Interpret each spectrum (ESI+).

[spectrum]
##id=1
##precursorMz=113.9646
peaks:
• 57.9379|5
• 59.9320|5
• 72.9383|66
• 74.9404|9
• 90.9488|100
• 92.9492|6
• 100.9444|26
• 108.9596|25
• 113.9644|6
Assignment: Reads as inorganic or metal-containing ion. Estimated probability 0.80. RT 13.3 min.

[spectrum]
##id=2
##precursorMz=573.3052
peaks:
• 98.9855|3
• 155.0107|13 (C3H8O5P+)
• 173.0222|3
• 239.2385|5 (C16H31O+)
• 313.2750|100 (C19H37O3+)
• 314.2782|21
Assignment: Likely the lipid LPI 16:0 (C25H49O12P, [M+H]+). Estimated probability 0.90. RT 6.8 min.

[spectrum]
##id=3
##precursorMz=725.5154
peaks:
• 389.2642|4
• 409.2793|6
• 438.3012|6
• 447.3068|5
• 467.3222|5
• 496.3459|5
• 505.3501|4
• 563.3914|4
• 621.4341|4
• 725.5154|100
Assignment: Ion formula probably C39H75NaO8P+. A better scan would help confirm this. RT 12.5 min.

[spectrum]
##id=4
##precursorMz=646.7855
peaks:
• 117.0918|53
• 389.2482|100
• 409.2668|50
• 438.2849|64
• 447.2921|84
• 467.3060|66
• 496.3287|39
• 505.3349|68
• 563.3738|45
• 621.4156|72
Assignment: Low-mass fragments fit 117.0918 C6H13O2+. No formula scored well. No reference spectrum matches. RT 11.3 min.

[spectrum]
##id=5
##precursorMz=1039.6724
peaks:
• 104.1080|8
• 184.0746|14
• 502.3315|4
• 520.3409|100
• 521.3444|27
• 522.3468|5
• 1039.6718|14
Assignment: Ion formula probably C52H101N2O14P2+. A better scan would help confirm this. Much of the strong signal is not assigned to this ion. RT 6.8 min.

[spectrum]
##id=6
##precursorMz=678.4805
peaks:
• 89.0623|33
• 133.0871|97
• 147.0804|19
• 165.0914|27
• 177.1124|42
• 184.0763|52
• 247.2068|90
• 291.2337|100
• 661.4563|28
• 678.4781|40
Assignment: Losses from the precursor: NH3 to 661.4563. Low-mass fragments fit 133.0871 C6H13O3+. No formula scored well. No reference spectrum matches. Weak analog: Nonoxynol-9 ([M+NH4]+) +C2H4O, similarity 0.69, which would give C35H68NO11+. RT 7.6 min.

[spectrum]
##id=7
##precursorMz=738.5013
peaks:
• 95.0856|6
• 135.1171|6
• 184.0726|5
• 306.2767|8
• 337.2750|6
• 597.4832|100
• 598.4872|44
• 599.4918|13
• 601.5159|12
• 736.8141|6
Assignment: Ion formula probably C41H71NO8P+. The selected precursor is its M+2 isotope peak. Estimated probability 0.75. RT 10.1 min.

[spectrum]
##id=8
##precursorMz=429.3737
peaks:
• 149.0969|7 (C10H13O+)
• 163.1126|16 (C11H15O+)
• 164.0846|7
• 165.0918|100 (C10H13O2+)
• 166.0952|13
• 177.0907|15
• 191.1070|20 (C12H15O2+)
• 205.1222|19
• 219.1395|7 (C14H19O2+)
• 429.3748|11 (C29H49O2+ (precursor))
Assignment: C29H49O2+; most likely C29H48O2 as [M+H]+. No structure assigned. Likely class: Prenol lipids. Estimated probability 0.73. RT 13.2 min.
Chance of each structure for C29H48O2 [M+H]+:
  C=C(C)CCCC(C)CCCC(C)CCCC1(C)CCc2c(C)c(O)c(C)c(C)c2O1 30%
  C=C(C)C(CCC(C)CCCC(C)C)CCC1(C)CCc2c(C)c(O)c(C)c(C)c2O1 3%
  none of these 67%

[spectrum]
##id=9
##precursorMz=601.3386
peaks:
• 98.9836|6
• 155.0105|19 (C3H8O5P+)
• 173.0209|6 (C3H10O6P+)
• 261.0333|4 (C13H10O4P+)
• 267.2691|9 (C18H35O+)
• 341.3064|100 (C21H41O3+)
• 342.3082|27
• 343.3231|4
Assignment: Likely the lipid LPI 18:0 (C27H53O12P, [M+H]+). Estimated probability 0.78. RT 7.4 min.

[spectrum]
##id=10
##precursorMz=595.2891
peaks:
• 95.0858|4 (C7H11+)
• 98.9847|5 (H4O4P+)
• 121.1019|5 (C9H13+)
• 155.0113|11 (C3H8O5P+)
• 173.0218|6 (C3H10O6P+)
• 261.2240|13 (C18H29O+)
• 335.0744|5 (C9H20O11P+)
• 335.2598|100 (C21H35O3+)
• 336.2629|22
• 437.1975|8 (C19H34O9P+)
Assignment: Likely the lipid LPI 18:3 (C27H47O12P, [M+H]+). Estimated probability 0.77. RT 6.3 min.

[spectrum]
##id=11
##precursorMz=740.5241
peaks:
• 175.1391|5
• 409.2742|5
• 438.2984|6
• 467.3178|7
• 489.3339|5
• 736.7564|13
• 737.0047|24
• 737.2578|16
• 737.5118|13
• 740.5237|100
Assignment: Ion formula C41H75NO8P+; adduct and structure open. A better scan would help confirm this. RT 12.3 min.

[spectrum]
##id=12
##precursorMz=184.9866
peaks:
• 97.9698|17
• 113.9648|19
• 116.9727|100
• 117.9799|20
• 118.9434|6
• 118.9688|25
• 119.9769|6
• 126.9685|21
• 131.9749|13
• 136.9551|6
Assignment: Reads as inorganic or metal-containing ion. Estimated probability 0.80. RT 13.3 min.

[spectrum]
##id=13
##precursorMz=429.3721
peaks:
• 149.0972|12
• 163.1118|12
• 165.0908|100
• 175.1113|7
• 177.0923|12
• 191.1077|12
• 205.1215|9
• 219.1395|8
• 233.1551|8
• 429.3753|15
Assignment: C29H49O2+; most likely C29H48O2 as [M+H]+. No structure assigned. RT 9.5 min.

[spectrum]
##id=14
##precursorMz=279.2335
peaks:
• 67.0562|31
• 79.0559|16
• 81.0714|82
• 93.0709|17 (C7H9+)
• 95.0870|100 (C7H11+)
• 107.0867|15 (C8H11+)
• 109.1028|30
• 121.1019|14 (C9H13+)
• 131.0868|17 (C10H11+)
• 135.1167|17 (C10H15+)
Assignment: Ion formula C18H31O2+; adduct and structure open. Likely class: Fatty Acyls. A better scan would help confirm this. Estimated probability 0.98. RT 7.1 min.

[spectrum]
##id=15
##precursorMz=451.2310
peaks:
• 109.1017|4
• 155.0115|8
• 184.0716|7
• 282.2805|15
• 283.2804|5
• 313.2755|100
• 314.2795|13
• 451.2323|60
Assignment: Ion formula C22H36NaO8+; adduct and structure open. This ion alone may not settle the call. Much of the strong signal is not assigned to this ion. RT 7.0 min.

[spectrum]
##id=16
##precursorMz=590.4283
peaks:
• 89.0601|20
• 121.0670|29
• 133.0871|64
• 165.0924|29 (C10H13O2+)
• 177.1140|35
• 209.1194|17 (C12H17O3+)
• 247.2062|94 (C17H27O+)
• 291.2338|100 (C19H31O2+)
• 447.2606|25 (C22H39O9+)
• 573.3984|28
Assignment: [M+NH4]+ of C31H56O9; a weak lead is CCCCCCCCCc1ccc(OCCOCCOCCOCCOCCOCCOCCOCCO)cc1 or something close to it. Estimated probability 0.52. RT 7.6 min.
Chance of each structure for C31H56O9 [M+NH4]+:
  CCCCCCC(C)(C)c1ccc(OCCOCCOCCOCCOCCOCCOCCOCCO)cc1 19%
  CCCCCCCCCc1ccc(OCCOCCOCCOCCOCCOCCOCCOCCO)cc1 19%
  none of these 62%

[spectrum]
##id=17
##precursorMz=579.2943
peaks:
• 98.9845|13 (H4O4P+)
• 109.1019|9 (C8H13+)
• 135.1149|6
• 155.0112|100 (C3H8O5P+)
• 245.2281|12 (C18H29+)
• 263.2367|27
• 264.2462|7
• 317.0648|7 (C9H18O10P+)
• 337.2749|34 (C21H37O3+)
• 338.2782|11
Assignment: Ion formula probably C27H48O11P+. Likely class: Glycerophospholipids. Estimated probability 0.80. RT 6.6 min.

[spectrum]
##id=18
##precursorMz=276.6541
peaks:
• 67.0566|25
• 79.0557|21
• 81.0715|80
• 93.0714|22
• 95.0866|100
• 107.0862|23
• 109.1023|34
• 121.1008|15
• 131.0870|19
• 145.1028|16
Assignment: No formula scored well. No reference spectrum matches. RT 7.1 min.

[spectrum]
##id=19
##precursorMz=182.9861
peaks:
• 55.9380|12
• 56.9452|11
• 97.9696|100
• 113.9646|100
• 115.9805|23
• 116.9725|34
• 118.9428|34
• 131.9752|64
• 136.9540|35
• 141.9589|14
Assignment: Reads as inorganic or metal-containing ion. Estimated probability 0.80. RT 13.3 min.

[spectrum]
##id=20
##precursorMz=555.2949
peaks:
• 98.9876|8
• 155.0115|100 (C3H8O5P+)
• 239.2396|11
• 313.2777|29
• 314.2774|5
• 317.0674|6
• 393.2401|7 (C19H38O6P+)
• 401.2904|7 (C22H41O6+)
• 473.1989|12
• 474.1975|5
Assignment: Likely the lipid LPI 16:0 (C25H49O12P, [M+H-H2O]+). A better scan would help confirm this. Estimated probability 0.70. RT 6.8 min.

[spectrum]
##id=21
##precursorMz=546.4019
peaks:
• 104.1092|29
• 121.0659|38 (C8H9O+)
• 133.0863|51
• 165.0919|53 (C10H13O2+)
• 177.1151|25 (C11H15NO+•)
• 247.2070|89 (C17H27O+)
• 291.2323|86 (C19H31O2+)
• 403.2324|38
• 487.2813|100
• 529.3751|26 (C29H53O8+ (NH3 lost))
Assignment: Ion formula C29H56NO8+; adduct and structure open. Estimated probability 0.95. RT 7.6 min.

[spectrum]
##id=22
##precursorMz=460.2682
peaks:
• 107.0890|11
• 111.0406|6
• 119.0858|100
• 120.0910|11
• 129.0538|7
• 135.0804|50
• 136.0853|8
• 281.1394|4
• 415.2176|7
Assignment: Low-mass fragments fit 119.0858 C9H11+. No formula scored well. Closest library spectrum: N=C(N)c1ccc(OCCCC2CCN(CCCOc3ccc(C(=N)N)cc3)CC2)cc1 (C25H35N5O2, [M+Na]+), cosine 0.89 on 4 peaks; too weak to name it. RT 6.3 min.

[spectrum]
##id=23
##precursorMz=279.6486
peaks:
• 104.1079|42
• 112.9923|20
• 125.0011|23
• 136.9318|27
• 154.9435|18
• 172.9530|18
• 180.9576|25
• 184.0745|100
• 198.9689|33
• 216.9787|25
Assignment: No formula scored well. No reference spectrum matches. RT 6.8 min.

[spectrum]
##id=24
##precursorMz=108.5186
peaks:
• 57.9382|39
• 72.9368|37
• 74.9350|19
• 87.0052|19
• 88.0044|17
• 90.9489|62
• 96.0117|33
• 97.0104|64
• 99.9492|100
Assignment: Reads as inorganic or metal-containing ion. A better scan would help confirm this. Estimated probability 0.78. RT 13.3 min.

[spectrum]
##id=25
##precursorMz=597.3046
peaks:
• 95.0868|4
• 98.9854|4
• 155.0108|14 (C3H8O5P+)
• 173.0226|5 (C3H10O6P+)
• 261.0365|5
• 263.2388|6 (C18H31O+)
• 335.0744|4 (C9H20O11P+)
• 337.2750|100 (C21H37O3+)
• 338.2791|22
Assignment: A weak lead: LPI 18:2, C27H49O12P, [M+H]+. Estimated probability 0.67. RT 6.6 min.

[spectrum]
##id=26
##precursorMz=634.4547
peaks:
• 89.0616|16
• 133.0870|63 (C6H13O3+)
• 165.0939|22
• 177.1114|34
• 247.2074|76 (C17H27O+)
• 248.2080|17
• 291.2326|100 (C19H31O2+)
• 292.2365|15
• 617.4305|32 (C33H61O10+ (NH3 lost))
• 634.4529|28 (C33H64NO10+ (precursor))
Assignment: Tentatively Nonoxynol-9, CCCCCCCCCc1ccc(OCCOCCOCCOCCOCCOCCOCCOCCOCCO)cc1 (C33H60O10, [M+NH4]+). Estimated probability 0.53. RT 7.6 min.
Chance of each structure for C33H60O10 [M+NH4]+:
  Nonoxynol-9, CCCCCCCCCc1ccc(OCCOCCOCCOCCOCCOCCOCCOCCOCCO)cc1 53%
  CCC(C)CCC(CC)c1ccc(OCCOCCOCCOCCOCCOCCOCCOCCOCCO)cc1 7%
  CCC(C)CC(C)(CC)c1ccc(OCCOCCOCCOCCOCCOCCOCCOCCOCCO)cc1 6%
  CCCCCCC(C)(C)c1ccc(OCCOCCOCCOCCOCCOCCOCCOCCOCCO)cc1 5%
  none of these 29%

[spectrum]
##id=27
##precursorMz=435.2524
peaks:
• 95.0869|24 (C7H11+)
• 98.9862|37
• 123.1185|10
• 155.0103|54 (C3H8O5P+)
• 161.1356|10
• 173.0201|10
• 245.2281|19 (C18H29+)
• 263.2362|18
• 337.2748|100 (C21H37O3+ (H3PO4 lost))
• 338.2821|33
Assignment: A weak lead: LPA 18:2, C21H39O7P, [M+H]+. A better scan would help confirm this. Estimated probability 0.60. RT 7.1 min.

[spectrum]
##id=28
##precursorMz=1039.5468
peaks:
• 127.0397|10 (C6H7O3+)
• 141.0184|8 (C6H5O4+)
• 145.0508|24 (C6H9O4+)
• 217.1976|7
• 405.3526|21 (C30H45+)
• 423.3635|100 (C30H47O+)
• 424.3666|35
• 441.3759|7 (C30H49O2+)
• 567.4042|14
• 599.3956|9 (C36H55O7+)
Assignment: Likely 3-Rha(1-2)Ara(1-2)GluA-22-DDMP Soyasaponenol B (NMR), CC1=C(O)C(=O)CC(OC2CC(C)(C)CC3C4=CCC5C6(C)CCC(OC7OC(C(=O)O)C(O)C(O)C7OC7OCC(O)C(O)C7OC7OC(C)C(O)C(O)C7O)C(C)(CO)C6CCC5(C)C4(C)CCC23C)O1 or a close isomer (C53H82O20, [M+H]+). Estimated probability 0.80. RT 6.2 min.
Chance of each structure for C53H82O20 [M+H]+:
  3-Rha(1-2)Ara(1-2)GluA-22-DDMP Soyasaponenol B (NMR), CC1=C(O)C(=O)CC(OC2CC(C)(C)CC3C4=CCC5C6(C)CCC(OC7OC(C(=O)O)C(O)C(O)C7OC7OCC(O)C(O)C7OC7OC(C)C(O)C(O)C7O)C(C)(CO)C6CCC5(C)C4(C)CCC23C)O1 80%
  none of these 20%

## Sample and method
Source given for the study: food metagenome
Mass spectrometer: maXis
Setting: solid material, frozen
Method: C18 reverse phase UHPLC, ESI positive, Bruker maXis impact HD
Extract: ethanol-water (19:1)
Material: Nutritional_drink_mix_or_meal_replacement_powder_NFS
Food category: food_source_plant
Dataset: GFOP - Food - Beverage - Data set 1
Tags: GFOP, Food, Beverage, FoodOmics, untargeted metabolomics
